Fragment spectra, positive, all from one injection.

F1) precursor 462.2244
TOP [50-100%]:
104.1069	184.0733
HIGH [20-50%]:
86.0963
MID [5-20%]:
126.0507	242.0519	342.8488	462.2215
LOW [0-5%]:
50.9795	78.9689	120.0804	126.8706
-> Fragments with one fitting formula: 104.1069 C5H14NO+, 86.0963 C5H12N+. Often a marker: 104.1069 (choline); isomers are possible. Retention 3.5 min.

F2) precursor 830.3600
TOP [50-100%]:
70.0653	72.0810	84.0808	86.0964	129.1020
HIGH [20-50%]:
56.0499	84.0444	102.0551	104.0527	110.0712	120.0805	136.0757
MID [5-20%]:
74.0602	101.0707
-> Fragments with one fitting formula: 136.0757 C8H10NO+, 129.1020 C6H13N2O+, 120.0805 C8H10N+, 110.0712 C5H8N3+, 102.0551 C4H8NO2+, 101.0707 C4H9N2O+, 86.0964 C5H12N+, 84.0808 C5H10N+, 84.0444 C4H6NO+, 74.0602 C3H8NO+, 72.0810 C4H10N+, 70.0653 C4H8N+, 56.0499 C3H6N+. Often a marker: 136.0757 (tyrosine immonium), 120.0805 (phenylalanine immonium), 110.0712 (histidine immonium); isomers are possible. Retention 3.8 min.

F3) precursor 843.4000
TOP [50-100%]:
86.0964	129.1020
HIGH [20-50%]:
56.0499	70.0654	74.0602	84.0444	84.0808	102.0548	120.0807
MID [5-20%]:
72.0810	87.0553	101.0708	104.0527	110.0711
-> Fragments with one fitting formula: 129.1020 C6H13N2O+, 120.0807 C8H10N+, 110.0711 C5H8N3+, 102.0548 C4H8NO2+, 101.0708 C4H9N2O+, 87.0553 C3H7N2O+, 86.0964 C5H12N+, 84.0808 C5H10N+, 84.0444 C4H6NO+, 74.0602 C3H8NO+, 72.0810 C4H10N+, 70.0654 C4H8N+, 56.0499 C3H6N+. Often a marker: 120.0807 (phenylalanine immonium), 86.0964 (leucine or isoleucine immonium), 84.0808 (lysine or pipecolate immonium); isomers are possible. Retention 4.0 min.

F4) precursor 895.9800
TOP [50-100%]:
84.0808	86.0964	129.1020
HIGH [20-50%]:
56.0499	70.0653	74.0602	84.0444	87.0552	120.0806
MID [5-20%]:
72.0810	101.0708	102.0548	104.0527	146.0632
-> Fragments with one fitting formula: 129.1020 C6H13N2O+, 120.0806 C8H10N+, 102.0548 C4H8NO2+, 101.0708 C4H9N2O+, 87.0552 C3H7N2O+, 86.0964 C5H12N+, 84.0808 C5H10N+, 84.0444 C4H6NO+, 74.0602 C3H8NO+, 72.0810 C4H10N+, 70.0653 C4H8N+, 56.0499 C3H6N+. Often a marker: 120.0806 (phenylalanine immonium), 86.0964 (leucine or isoleucine immonium), 84.0808 (lysine or pipecolate immonium); isomers are possible. Retention 4.0 min.

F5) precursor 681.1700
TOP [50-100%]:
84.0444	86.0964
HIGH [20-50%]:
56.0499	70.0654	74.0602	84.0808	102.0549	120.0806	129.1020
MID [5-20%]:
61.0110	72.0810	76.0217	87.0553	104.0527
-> Fragments with one fitting formula: 129.1020 C6H13N2O+, 120.0806 C8H10N+, 102.0549 C4H8NO2+, 87.0553 C3H7N2O+, 86.0964 C5H12N+, 84.0808 C5H10N+, 84.0444 C4H6NO+, 74.0602 C3H8NO+, 72.0810 C4H10N+, 70.0654 C4H8N+, 56.0499 C3H6N+. Often a marker: 120.0806 (phenylalanine immonium), 86.0964 (leucine or isoleucine immonium), 84.0808 (lysine or pipecolate immonium); isomers are possible. Retention 4.0 min.

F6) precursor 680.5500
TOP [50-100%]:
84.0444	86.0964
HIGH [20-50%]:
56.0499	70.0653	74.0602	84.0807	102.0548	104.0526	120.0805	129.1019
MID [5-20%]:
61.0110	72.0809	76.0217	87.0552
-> Fragments with one fitting formula: 129.1019 C6H13N2O+, 120.0805 C8H10N+, 102.0548 C4H8NO2+, 87.0552 C3H7N2O+, 86.0964 C5H12N+, 84.0807 C5H10N+, 84.0444 C4H6NO+, 74.0602 C3H8NO+, 72.0809 C4H10N+, 70.0653 C4H8N+, 56.0499 C3H6N+. Often a marker: 120.0805 (phenylalanine immonium), 86.0964 (leucine or isoleucine immonium), 84.0807 (lysine or pipecolate immonium); isomers are possible. Retention 4.0 min.

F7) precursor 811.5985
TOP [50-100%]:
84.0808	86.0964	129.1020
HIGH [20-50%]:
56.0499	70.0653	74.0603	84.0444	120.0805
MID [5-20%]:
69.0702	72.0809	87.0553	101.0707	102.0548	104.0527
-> Fragments with one fitting formula: 129.1020 C6H13N2O+, 120.0805 C8H10N+, 102.0548 C4H8NO2+, 101.0707 C4H9N2O+, 87.0553 C3H7N2O+, 86.0964 C5H12N+, 84.0808 C5H10N+, 84.0444 C4H6NO+, 74.0603 C3H8NO+, 72.0809 C4H10N+, 70.0653 C4H8N+, 69.0702 C5H9+, 56.0499 C3H6N+. Often a marker: 120.0805 (phenylalanine immonium), 86.0964 (leucine or isoleucine immonium), 84.0808 (lysine or pipecolate immonium); isomers are possible. Retention 4.1 min.

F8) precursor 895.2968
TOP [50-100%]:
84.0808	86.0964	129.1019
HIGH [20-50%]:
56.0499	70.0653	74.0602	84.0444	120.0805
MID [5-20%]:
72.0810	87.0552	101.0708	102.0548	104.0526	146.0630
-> Fragments with one fitting formula: 129.1019 C6H13N2O+, 120.0805 C8H10N+, 102.0548 C4H8NO2+, 101.0708 C4H9N2O+, 87.0552 C3H7N2O+, 86.0964 C5H12N+, 84.0808 C5H10N+, 84.0444 C4H6NO+, 74.0602 C3H8NO+, 72.0810 C4H10N+, 70.0653 C4H8N+, 56.0499 C3H6N+. Often a marker: 120.0805 (phenylalanine immonium), 86.0964 (leucine or isoleucine immonium), 84.0808 (lysine or pipecolate immonium); isomers are possible. Retention 4.1 min.

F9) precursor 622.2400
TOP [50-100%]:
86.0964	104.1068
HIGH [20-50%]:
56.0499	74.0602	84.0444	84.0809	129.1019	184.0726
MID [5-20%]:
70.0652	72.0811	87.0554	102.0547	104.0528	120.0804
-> Fragments with one fitting formula: 120.0804 C8H10N+, 104.1068 C5H14NO+, 102.0547 C4H8NO2+, 87.0554 C3H7N2O+, 86.0964 C5H12N+, 84.0809 C5H10N+, 84.0444 C4H6NO+, 74.0602 C3H8NO+, 72.0811 C4H10N+, 70.0652 C4H8N+, 56.0499 C3H6N+. Often a marker: 104.1068 (choline), 84.0809 (lysine or pipecolate immonium), 84.0444 (glutamate or glutamine fragment); isomers are possible. Retention 4.2 min.

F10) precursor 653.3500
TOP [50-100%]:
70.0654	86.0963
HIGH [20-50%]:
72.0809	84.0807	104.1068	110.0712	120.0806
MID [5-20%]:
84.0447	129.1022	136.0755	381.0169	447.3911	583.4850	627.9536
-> Fragments with one fitting formula: 136.0755 C8H10NO+, 129.1022 C6H13N2O+, 120.0806 C8H10N+, 110.0712 C5H8N3+, 104.1068 C5H14NO+, 86.0963 C5H12N+, 84.0807 C5H10N+, 84.0447 C4H6NO+, 72.0809 C4H10N+, 70.0654 C4H8N+. Often a marker: 120.0806 (phenylalanine immonium), 110.0712 (histidine immonium), 104.1068 (choline); isomers are possible. Retention 4.5 min.

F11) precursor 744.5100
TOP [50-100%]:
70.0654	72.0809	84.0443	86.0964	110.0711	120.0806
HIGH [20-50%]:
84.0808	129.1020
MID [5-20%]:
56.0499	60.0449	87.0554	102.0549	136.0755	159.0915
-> Fragments with one fitting formula: 159.0915 C10H11N2+, 136.0755 C8H10NO+, 129.1020 C6H13N2O+, 120.0806 C8H10N+, 110.0711 C5H8N3+, 102.0549 C4H8NO2+, 87.0554 C3H7N2O+, 86.0964 C5H12N+, 84.0808 C5H10N+, 84.0443 C4H6NO+, 72.0809 C4H10N+, 70.0654 C4H8N+, 60.0449 C2H6NO+, 56.0499 C3H6N+. Often a marker: 120.0806 (phenylalanine immonium), 110.0711 (histidine immonium), 86.0964 (leucine or isoleucine immonium); isomers are possible. Retention 4.5 min.

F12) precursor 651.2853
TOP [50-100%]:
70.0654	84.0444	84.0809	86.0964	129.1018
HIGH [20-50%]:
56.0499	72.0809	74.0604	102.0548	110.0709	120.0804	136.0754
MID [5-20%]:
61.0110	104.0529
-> Fragments with one fitting formula: 136.0754 C8H10NO+, 120.0804 C8H10N+, 110.0709 C5H8N3+, 102.0548 C4H8NO2+, 86.0964 C5H12N+, 84.0809 C5H10N+, 84.0444 C4H6NO+, 74.0604 C3H8NO+, 72.0809 C4H10N+, 70.0654 C4H8N+, 56.0499 C3H6N+. Often a marker: 136.0754 (tyrosine immonium), 120.0804 (phenylalanine immonium), 110.0709 (histidine immonium); isomers are possible. Retention 4.5 min.

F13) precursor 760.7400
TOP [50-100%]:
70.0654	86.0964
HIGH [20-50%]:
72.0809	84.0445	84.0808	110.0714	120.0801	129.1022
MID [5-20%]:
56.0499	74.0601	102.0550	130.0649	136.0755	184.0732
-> Fragments with one fitting formula: 136.0755 C8H10NO+, 130.0649 C9H8N+, 129.1022 C6H13N2O+, 120.0801 C8H10N+, 102.0550 C4H8NO2+, 86.0964 C5H12N+, 84.0808 C5H10N+, 84.0445 C4H6NO+, 74.0601 C3H8NO+, 72.0809 C4H10N+, 70.0654 C4H8N+, 56.0499 C3H6N+. Often a marker: 136.0755 (tyrosine immonium), 120.0801 (phenylalanine immonium), 84.0808 (lysine or pipecolate immonium); isomers are possible. Retention 4.6 min.

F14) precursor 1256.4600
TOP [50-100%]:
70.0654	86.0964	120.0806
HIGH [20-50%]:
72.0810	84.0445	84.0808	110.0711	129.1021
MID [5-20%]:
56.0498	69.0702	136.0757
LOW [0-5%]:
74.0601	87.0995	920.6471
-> Fragments with one fitting formula: 136.0757 C8H10NO+, 129.1021 C6H13N2O+, 120.0806 C8H10N+, 110.0711 C5H8N3+, 86.0964 C5H12N+, 84.0808 C5H10N+, 84.0445 C4H6NO+, 72.0810 C4H10N+, 70.0654 C4H8N+, 69.0702 C5H9+, 56.0498 C3H6N+. Often a marker: 136.0757 (tyrosine immonium), 120.0806 (phenylalanine immonium), 110.0711 (histidine immonium); isomers are possible. Retention 4.7 min.

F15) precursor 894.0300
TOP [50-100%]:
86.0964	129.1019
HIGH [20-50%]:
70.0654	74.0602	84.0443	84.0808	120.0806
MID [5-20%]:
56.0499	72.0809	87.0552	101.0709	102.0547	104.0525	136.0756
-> Fragments with one fitting formula: 136.0756 C8H10NO+, 129.1019 C6H13N2O+, 120.0806 C8H10N+, 102.0547 C4H8NO2+, 101.0709 C4H9N2O+, 87.0552 C3H7N2O+, 86.0964 C5H12N+, 84.0808 C5H10N+, 84.0443 C4H6NO+, 74.0602 C3H8NO+, 72.0809 C4H10N+, 70.0654 C4H8N+, 56.0499 C3H6N+. Often a marker: 120.0806 (phenylalanine immonium), 86.0964 (leucine or isoleucine immonium), 84.0808 (lysine or pipecolate immonium); isomers are possible. Retention 4.9 min.

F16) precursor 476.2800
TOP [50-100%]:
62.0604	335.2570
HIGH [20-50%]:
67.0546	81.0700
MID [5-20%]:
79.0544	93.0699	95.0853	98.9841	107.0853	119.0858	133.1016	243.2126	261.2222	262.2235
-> Fragments with one fitting formula: 133.1016 C10H13+, 119.0858 C9H11+, 107.0853 C8H11+, 95.0853 C7H11+, 93.0699 C7H9+, 81.0700 C6H9+, 79.0544 C6H7+, 67.0546 C5H7+, 62.0604 C2H8NO+. Retention 4.9 min.

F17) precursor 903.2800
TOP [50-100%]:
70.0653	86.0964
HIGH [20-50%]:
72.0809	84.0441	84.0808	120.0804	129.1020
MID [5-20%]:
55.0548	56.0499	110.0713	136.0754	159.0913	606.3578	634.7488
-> Fragments with one fitting formula: 159.0913 C10H11N2+, 136.0754 C8H10NO+, 129.1020 C6H13N2O+, 120.0804 C8H10N+, 86.0964 C5H12N+, 84.0808 C5H10N+, 84.0441 C4H6NO+, 72.0809 C4H10N+, 70.0653 C4H8N+, 56.0499 C3H6N+, 55.0548 C4H7+. Often a marker: 120.0804 (phenylalanine immonium), 86.0964 (leucine or isoleucine immonium), 84.0808 (lysine or pipecolate immonium); isomers are possible. Retention 5.0 min.

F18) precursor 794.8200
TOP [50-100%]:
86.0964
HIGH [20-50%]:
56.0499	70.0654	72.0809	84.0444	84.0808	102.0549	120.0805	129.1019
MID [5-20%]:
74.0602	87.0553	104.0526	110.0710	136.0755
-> Fragments with one fitting formula: 136.0755 C8H10NO+, 129.1019 C6H13N2O+, 120.0805 C8H10N+, 110.0710 C5H8N3+, 102.0549 C4H8NO2+, 87.0553 C3H7N2O+, 86.0964 C5H12N+, 84.0808 C5H10N+, 84.0444 C4H6NO+, 74.0602 C3H8NO+, 72.0809 C4H10N+, 70.0654 C4H8N+, 56.0499 C3H6N+. Often a marker: 120.0805 (phenylalanine immonium), 110.0710 (histidine immonium), 86.0964 (leucine or isoleucine immonium); isomers are possible. Retention 5.0 min.

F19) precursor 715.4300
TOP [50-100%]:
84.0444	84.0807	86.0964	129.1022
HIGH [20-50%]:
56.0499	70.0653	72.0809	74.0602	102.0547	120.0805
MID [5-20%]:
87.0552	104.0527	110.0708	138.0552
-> Fragments with one fitting formula: 138.0552 C7H8NO2+, 129.1022 C6H13N2O+, 120.0805 C8H10N+, 110.0708 C5H8N3+, 102.0547 C4H8NO2+, 87.0552 C3H7N2O+, 86.0964 C5H12N+, 84.0807 C5H10N+, 84.0444 C4H6NO+, 74.0602 C3H8NO+, 72.0809 C4H10N+, 70.0653 C4H8N+, 56.0499 C3H6N+. Often a marker: 120.0805 (phenylalanine immonium), 86.0964 (leucine or isoleucine immonium), 84.0807 (lysine or pipecolate immonium); isomers are possible. Retention 5.1 min.

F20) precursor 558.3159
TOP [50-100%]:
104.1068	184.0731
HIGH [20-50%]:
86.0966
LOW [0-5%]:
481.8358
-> A weak lead: LPC 20:5;O, C28H48NO8P, [M+H]+. Retention 5.6 min.
Annotated peaks: m/z 184.0731 C5H15NO4P+; m/z 104.1068 C5H14NO+; m/z 86.0966 C5H12N+

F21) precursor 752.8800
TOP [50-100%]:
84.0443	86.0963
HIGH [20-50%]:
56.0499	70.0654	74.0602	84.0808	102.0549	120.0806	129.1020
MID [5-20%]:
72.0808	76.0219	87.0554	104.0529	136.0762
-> Fragments with one fitting formula: 136.0762 C8H10NO+, 129.1020 C6H13N2O+, 120.0806 C8H10N+, 102.0549 C4H8NO2+, 87.0554 C3H7N2O+, 86.0963 C5H12N+, 84.0808 C5H10N+, 84.0443 C4H6NO+, 74.0602 C3H8NO+, 72.0808 C4H10N+, 70.0654 C4H8N+, 56.0499 C3H6N+. Often a marker: 120.0806 (phenylalanine immonium), 86.0963 (leucine or isoleucine immonium), 84.0808 (lysine or pipecolate immonium); isomers are possible. Retention 12.0 min.

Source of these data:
Source: Mus musculus
Acquired on: Q Exactive
Preparation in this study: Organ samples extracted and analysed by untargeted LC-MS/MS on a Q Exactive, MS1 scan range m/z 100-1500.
Sample metadata: material: liver; sex: female
Data set: ABX 3D Mouse Plates 22-28
MassIVE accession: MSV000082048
